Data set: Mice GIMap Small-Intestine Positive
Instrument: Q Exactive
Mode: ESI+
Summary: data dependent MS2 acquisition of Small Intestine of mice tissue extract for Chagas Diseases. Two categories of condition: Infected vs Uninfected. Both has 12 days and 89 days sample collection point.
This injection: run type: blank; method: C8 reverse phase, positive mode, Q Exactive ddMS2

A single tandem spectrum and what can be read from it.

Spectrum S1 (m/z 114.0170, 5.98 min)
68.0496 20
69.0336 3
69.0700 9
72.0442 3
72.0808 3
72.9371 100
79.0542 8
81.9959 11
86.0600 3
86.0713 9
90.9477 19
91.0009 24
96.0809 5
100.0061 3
Likely inorganic or metal-containing ion. A better scan would help confirm this. Confidence 0.74.
